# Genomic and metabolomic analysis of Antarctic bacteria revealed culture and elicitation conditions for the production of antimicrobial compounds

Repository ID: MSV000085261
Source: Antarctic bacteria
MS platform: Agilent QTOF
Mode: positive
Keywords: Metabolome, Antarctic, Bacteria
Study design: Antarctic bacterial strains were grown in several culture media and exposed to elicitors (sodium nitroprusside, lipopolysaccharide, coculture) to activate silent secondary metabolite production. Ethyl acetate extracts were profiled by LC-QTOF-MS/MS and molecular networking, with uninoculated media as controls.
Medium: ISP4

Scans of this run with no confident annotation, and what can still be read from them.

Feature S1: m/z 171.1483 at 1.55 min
- DOMINANT (> 50 %): 55.054 [C4H7+] 74.013 51.022 [C4H3+] 65.039 [C5H5+]
- MAJOR (15–50 %): 90.045 73.007 156.075 77.038 [C6H5+] 56.012 [C2H2NO+]
- MINOR (4–15 %): 89.035 102.049 53.040 [C4H5+]
-> Likely formula C9H18N2O ([M+H]+, ion C9H19N2O+). A better scan would help confirm this.

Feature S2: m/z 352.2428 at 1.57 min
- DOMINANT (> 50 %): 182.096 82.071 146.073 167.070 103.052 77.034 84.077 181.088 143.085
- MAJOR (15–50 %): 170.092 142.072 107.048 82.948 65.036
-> Fragments with one fitting formula: 143.085 C11H11+. No formula scored well. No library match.

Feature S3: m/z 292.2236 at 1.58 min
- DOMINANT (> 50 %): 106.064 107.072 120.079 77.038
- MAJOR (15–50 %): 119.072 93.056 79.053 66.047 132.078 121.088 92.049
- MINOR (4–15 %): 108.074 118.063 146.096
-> Candidate ion formulas, none certain: C18H30NO2+ 0.26. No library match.

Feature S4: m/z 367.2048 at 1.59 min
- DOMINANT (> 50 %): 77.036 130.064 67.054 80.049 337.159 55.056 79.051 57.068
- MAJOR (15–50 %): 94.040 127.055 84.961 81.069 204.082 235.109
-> Fragments with one fitting formula: 127.055 C10H7+, 67.054 C5H7+, 57.068 C4H9+. No formula scored well. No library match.

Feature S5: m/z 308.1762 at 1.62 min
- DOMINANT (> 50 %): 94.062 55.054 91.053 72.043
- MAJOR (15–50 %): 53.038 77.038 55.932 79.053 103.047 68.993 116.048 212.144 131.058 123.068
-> Fragments with one fitting formula: 72.043 C3H6NO+, 55.054 C4H7+. No formula scored well. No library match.

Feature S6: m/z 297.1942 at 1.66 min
- DOMINANT (> 50 %): 91.053 [C7H7+]
- MAJOR (15–50 %): 167.071 77.038 [C6H5+] 168.079 [C12H10N+] 65.038 [C5H5+] 151.050 93.033 [C6H5O+] 166.063 130.065 [C9H8N+] 93.053 117.055
- MINOR (4–15 %): 115.056 154.064 [C11H8N+] 169.082
-> Likely formula C19H24N2O ([M+H]+, ion C19H25N2O+). A better scan would help confirm this.

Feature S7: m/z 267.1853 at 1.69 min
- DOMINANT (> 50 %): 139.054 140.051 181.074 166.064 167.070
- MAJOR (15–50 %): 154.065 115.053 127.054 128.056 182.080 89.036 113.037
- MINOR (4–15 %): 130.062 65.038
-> Reads as calcium adduct ion (CaC14H29NO+).

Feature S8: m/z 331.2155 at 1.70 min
- DOMINANT (> 50 %): 158.095 [C11H12N+] 299.152
- MAJOR (15–50 %): 157.088 171.102 156.081 [C11H10N+] 285.134 258.123 143.072 300.153 170.092
- MINOR (4–15 %): 286.137 144.078 91.057 159.096
-> Tentatively CN1C(=CC2=[N+](C)c3ccccc3C2(C)C)C(C)(C)c2ccccc21 (C23H27N2, [M]+).
Chance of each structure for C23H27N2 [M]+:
CN1C(=CC2=[N+](C)c3ccccc3C2(C)C)C(C)(C)c2ccccc21 (0.60)
not listed (0.40)

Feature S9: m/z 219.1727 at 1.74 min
- DOMINANT (> 50 %): 77.038 [C6H5+] 91.051 115.054 [C9H7+]
- MAJOR (15–50 %): 65.038 [C5H5+] 128.061 103.056 78.045 129.066 55.053 [C4H7+] 82.988
- MINOR (4–15 %): 95.043 53.036 131.046 66.041
-> Likely formula C15H22O ([M+H]+, ion C15H23O+). A better scan would help confirm this.

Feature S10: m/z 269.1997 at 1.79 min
- DOMINANT (> 50 %): 80.049 [C5H6N+] 107.060 [C6H7N2+]
- MAJOR (15–50 %): 77.037 [C6H5+ phenyl] 53.037 [C4H5+]
- MINOR (4–15 %): 93.056 81.056 66.048 167.068 139.053 [C11H7+] 166.062 118.051 108.064 65.039 [C5H5+] 117.054
-> [M+H]+ of C18H24N2, probably 6PPD, CC(C)CC(C)Nc1ccc(Nc2ccccc2)cc1. Likely class: Organonitrogen compounds.
Chance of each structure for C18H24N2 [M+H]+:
6PPD, CC(C)CC(C)Nc1ccc(Nc2ccccc2)cc1 (0.87)
4-N-hexan-2-yl-1-N-phenylbenzene-1,4-diamine, CCCCC(C)Nc1ccc(Nc2ccccc2)cc1 (0.04)
not listed (0.09)

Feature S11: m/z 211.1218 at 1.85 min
- DOMINANT (> 50 %): 65.039 [C5H5+] 51.022 [C4H3+] 166.062 77.038 [C6H5+] 167.072 91.053 [C7H7+] 140.056
- MAJOR (15–50 %): 139.052 [C11H7+] 89.037 [C7H5+] 66.045 64.028 115.048 92.054 154.062
-> Likely formula C14H14N2 ([M+H]+, ion C14H15N2+). A better scan would help confirm this.
Chance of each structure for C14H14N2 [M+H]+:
N,N-diphenylaziridin-1-amine, c1ccc(N(c2ccccc2)N2CC2)cc1 (0.06)
2-ethenyl-1,1-diphenylhydrazine, C=CNN(c1ccccc1)c1ccccc1 (0.04)
not listed (0.90)

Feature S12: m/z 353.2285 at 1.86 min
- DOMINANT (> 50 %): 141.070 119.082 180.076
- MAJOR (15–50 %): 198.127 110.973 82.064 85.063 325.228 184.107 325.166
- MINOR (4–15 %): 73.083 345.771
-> Tentative composition C20H33O5+. A better scan would help confirm this.

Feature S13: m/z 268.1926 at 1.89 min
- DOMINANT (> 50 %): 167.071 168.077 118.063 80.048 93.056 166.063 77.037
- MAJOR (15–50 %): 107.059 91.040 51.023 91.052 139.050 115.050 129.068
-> Fragments with one fitting formula: 51.023 C4H3+. No formula scored well. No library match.

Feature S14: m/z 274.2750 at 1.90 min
- DOMINANT (> 50 %): 70.065 [C4H8N+] 57.068 [C4H9+]
- MAJOR (15–50 %): 55.041 55.053 [C4H7+] 57.058
- MINOR (4–15 %): 58.071 68.048 [C4H6N+] 56.050 [C3H6N+] 88.081 72.080 [C4H10N+] 57.044
-> Likely Lauryldiethanolamine, CCCCCCCCCCCCN(CCO)CCO or a close isomer (C16H35NO2, [M+H]+). Likely class: Organonitrogen compounds.
Chance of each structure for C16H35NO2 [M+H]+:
Lauryldiethanolamine, CCCCCCCCCCCCN(CCO)CCO (0.82)
not listed (0.18)

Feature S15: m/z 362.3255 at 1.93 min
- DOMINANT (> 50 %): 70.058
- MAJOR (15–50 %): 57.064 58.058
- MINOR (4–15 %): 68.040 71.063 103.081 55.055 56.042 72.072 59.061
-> Composition C20H44NO4+; not identified further. A better scan would help confirm this. Much of the strong signal is not assigned to this ion.

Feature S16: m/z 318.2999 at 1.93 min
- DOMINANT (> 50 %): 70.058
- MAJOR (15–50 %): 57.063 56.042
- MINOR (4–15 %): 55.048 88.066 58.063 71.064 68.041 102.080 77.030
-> Tentative composition C18H40NO3+. A better scan would help confirm this. Much of the strong signal is not assigned to this ion.

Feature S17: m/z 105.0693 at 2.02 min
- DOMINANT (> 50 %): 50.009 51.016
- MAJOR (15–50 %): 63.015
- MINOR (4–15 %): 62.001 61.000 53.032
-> Composition C8H9+; not identified further. Much of the strong signal is not assigned to this ion.

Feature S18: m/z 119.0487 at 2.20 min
- DOMINANT (> 50 %): 51.023 [C4H3+] 62.015 61.005 63.025
- MAJOR (15–50 %): 74.012 50.015 89.043
- MINOR (4–15 %): 77.034 60.000
-> Likely formula C8H6O ([M+H]+, ion C8H7O+). A better scan would help confirm this.

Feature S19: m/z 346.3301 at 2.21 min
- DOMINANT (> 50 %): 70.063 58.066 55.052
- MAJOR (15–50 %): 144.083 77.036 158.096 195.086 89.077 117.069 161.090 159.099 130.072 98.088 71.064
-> Composition C20H44NO3+; not identified further. A better scan would help confirm this. Much of the strong signal is not assigned to this ion.

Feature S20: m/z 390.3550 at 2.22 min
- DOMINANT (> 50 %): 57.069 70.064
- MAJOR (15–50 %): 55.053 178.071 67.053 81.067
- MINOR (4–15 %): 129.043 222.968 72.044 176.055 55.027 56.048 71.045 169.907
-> Fragments with one fitting formula: 72.044 C3H6NO+, 70.064 C4H8N+, 57.069 C4H9+, 56.048 C3H6N+, 55.053 C4H7+, 55.027 C2H3N2+. Candidate ion formulas, none certain: C22H48NO4+ 0.38. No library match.

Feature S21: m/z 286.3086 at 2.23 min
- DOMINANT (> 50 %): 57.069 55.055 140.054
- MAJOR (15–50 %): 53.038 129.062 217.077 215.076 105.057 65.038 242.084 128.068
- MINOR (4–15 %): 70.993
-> Tentative composition C18H40NO+. A better scan would help confirm this.

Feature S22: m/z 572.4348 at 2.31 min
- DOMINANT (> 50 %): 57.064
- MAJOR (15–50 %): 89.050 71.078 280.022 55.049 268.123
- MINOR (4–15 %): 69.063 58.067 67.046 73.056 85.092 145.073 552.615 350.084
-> Composition C28H62NO10+; not identified further. A better scan would help confirm this. Much of the strong signal is not assigned to this ion.

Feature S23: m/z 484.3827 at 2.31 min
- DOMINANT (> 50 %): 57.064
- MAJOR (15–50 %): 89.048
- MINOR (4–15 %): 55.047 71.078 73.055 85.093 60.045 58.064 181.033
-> Tentative composition C24H54NO8+. A better scan would help confirm this. Much of the strong signal is not assigned to this ion.

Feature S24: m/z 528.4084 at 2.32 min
- DOMINANT (> 50 %): 57.069 [C4H9+]
- MAJOR (15–50 %): 89.059 [C4H9O2+] 85.099
- MINOR (4–15 %): 87.041 55.055 [C4H7+] 83.084 [C6H11+] 71.083 70.066
-> Tentatively CCCCCCCCCCOCCOCCOCCOCCOCCOCCOCCOCCO or a related isomer (C26H54O9, [M+NH4]+). Likely class: Organooxygen compounds.
Chance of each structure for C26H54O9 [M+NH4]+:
CCCCCCCCCCOCCOCCOCCOCCOCCOCCOCCOCCO (0.61)
not listed (0.39)

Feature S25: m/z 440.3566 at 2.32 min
- DOMINANT (> 50 %): 57.069 [C4H9+]
- MAJOR (15–50 %): 89.058 [C4H9O2+] 71.083 55.053 [C4H7+]
- MINOR (4–15 %): 73.063 69.068 [C5H9+] 67.051 198.079 354.733 416.747 61.028 [C2H5O2+]
-> Likely formula C22H46O7 ([M+NH4]+, ion C22H50NO7+). Likely class: Organooxygen compounds.
Chance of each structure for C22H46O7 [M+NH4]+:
CCCCCCCCCCOCCOCCOCCOCCOCCOCCO (0.50)
not listed (0.50)

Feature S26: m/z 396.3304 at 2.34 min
- DOMINANT (> 50 %): 57.069 [C4H9+]
- MAJOR (15–50 %): 55.054 [C4H7+] 71.084 372.930
- MINOR (4–15 %): 298.122 91.055 [C7H7+] 327.156 89.060 [C4H9O2+] 132.080 192.074 79.049 167.073 173.024 58.070
-> Tentative composition C20H46NO6+.
Chance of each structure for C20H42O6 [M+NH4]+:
2-[2-[2-[2-(2-decoxyethoxy)ethoxy]ethoxy]ethoxy]ethanol, CCCCCCCCCCOCCOCCOCCOCCOCCO (0.16)
CCCCC(CC)CCCOCCOCCOCCOCCOCCO (0.06)
CCCCCCC(C)CCOCCOCCOCCOCCOCCO (0.04)
not listed (0.74)

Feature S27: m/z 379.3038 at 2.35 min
- DOMINANT (> 50 %): 57.069 [C4H9+] 55.053 [C4H7+]
- MAJOR (15–50 %): 105.033 [C7H5O+] 89.056 129.065
- MINOR (4–15 %): 248.954 71.085 [C5H11+] 156.082 56.942 293.100 265.094 87.045 [C4H7O2+]
-> Likely formula C20H42O6 ([M+H]+, ion C20H43O6+). Likely class: Organooxygen compounds.
Chance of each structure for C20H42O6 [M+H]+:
2-[2-[2-[2-(2-decoxyethoxy)ethoxy]ethoxy]ethoxy]ethanol, CCCCCCCCCCOCCOCCOCCOCCOCCO (0.46)
CCCCCCC(C)CCOCCOCCOCCOCCOCCO (0.05)
CCCCC(CC)COCCOCCOCCOCCOCCOCC (in silico) (0.03)
not listed (0.46)

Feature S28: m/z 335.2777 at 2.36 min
- DOMINANT (> 50 %): 57.070 [C4H9+]
- MAJOR (15–50 %): 55.053 [C4H7+]
- MINOR (4–15 %): 58.075 71.086 [C5H11+] 182.032 107.009 164.943 59.046 216.845 168.061
-> Likely formula C18H38O5 ([M+H]+, ion C18H39O5+). Likely class: Organooxygen compounds. A better scan would help confirm this.
Chance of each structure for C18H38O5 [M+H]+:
2-[2-[2-(2-decoxyethoxy)ethoxy]ethoxy]ethanol, CCCCCCCCCCOCCOCCOCCOCCO (0.42)
2-[2-[2-[2-(3-methylnonoxy)ethoxy]ethoxy]ethoxy]ethanol, CCCCCCC(C)CCOCCOCCOCCOCCO (0.05)
not listed (0.53)

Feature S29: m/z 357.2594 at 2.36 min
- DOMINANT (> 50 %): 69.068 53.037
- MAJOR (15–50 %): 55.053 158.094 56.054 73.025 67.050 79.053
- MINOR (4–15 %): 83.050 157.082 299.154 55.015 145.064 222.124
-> Composition C20H37O5+; not identified further. A better scan would help confirm this. Much of the strong signal is not assigned to this ion.
